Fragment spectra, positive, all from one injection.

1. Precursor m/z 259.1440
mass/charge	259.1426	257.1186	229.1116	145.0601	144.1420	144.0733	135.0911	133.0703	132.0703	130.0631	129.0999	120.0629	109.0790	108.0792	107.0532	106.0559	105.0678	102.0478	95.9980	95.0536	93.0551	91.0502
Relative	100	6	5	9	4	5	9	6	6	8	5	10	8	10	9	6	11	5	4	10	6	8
C15H19N2O2+; most likely C15H18N2O2 as [M+H]+. No structure assigned. RT 13.3 min.

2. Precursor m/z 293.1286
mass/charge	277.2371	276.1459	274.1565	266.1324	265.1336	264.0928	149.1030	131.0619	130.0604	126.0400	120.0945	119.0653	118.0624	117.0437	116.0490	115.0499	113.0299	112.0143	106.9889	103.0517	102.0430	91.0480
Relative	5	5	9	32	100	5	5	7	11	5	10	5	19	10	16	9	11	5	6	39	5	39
Precursor loses CO to 265.1336. By mass alone: 117.0437 C7H5N2+, 116.0490 C8H6N+. RT 13.3 min.

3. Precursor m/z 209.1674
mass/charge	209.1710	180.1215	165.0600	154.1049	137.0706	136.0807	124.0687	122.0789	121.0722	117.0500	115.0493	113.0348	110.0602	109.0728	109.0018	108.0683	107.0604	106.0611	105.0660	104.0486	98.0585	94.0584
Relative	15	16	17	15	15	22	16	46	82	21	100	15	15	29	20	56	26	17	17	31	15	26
No annotation. RT 13.3 min.

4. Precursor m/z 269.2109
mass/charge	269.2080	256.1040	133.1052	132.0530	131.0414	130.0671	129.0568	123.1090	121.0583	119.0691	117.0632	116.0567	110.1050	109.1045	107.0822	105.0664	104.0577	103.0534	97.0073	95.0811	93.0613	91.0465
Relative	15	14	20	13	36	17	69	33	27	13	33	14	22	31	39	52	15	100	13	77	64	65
Ion formula probably C16H29O3+. Some main peaks are unassigned, so the spectrum may be mixed. RT 13.2 min.

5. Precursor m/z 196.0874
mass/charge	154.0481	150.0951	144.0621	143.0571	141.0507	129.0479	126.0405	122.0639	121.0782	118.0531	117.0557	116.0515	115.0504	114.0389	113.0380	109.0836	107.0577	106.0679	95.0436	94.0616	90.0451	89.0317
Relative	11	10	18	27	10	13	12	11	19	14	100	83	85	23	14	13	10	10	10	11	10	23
By mass alone: 113.0380 C9H5+. RT 13.4 min.

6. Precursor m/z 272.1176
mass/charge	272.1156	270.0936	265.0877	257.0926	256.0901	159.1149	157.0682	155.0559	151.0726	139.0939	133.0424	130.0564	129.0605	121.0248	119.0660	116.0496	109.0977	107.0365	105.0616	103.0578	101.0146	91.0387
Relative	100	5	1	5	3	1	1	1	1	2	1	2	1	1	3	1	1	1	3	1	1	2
By mass alone: 116.0496 C8H6N+, 91.0387 C3H7O3+. RT 13.3 min.

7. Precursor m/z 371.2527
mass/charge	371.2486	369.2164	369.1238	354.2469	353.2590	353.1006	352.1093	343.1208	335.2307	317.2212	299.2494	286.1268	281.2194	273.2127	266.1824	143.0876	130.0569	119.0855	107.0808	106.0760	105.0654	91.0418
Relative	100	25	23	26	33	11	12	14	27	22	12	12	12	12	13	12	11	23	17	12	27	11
Precursor loses 2 H2O to 335.2307, 3 H2O to 317.2212. By mass alone: 119.0855 C9H11+. RT 13.2 min.

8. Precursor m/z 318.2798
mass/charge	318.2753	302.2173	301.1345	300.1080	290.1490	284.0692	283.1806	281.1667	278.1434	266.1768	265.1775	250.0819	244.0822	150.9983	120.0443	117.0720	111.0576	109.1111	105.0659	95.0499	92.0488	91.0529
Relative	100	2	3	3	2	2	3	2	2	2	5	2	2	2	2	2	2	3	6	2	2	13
Ion formula probably C21H36NO+. RT 13.3 min.

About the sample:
Species: Bacteria (unidentified marine isolate)
Instrument: micrOTOF-Q II
Run details: method: C18 reverse phase, ESI positive, micrOTOF-Q II; medium: A1 liquid medium; material: bacterial culture extract; insecticidal activity class: C; extract: ethyl acetate
Data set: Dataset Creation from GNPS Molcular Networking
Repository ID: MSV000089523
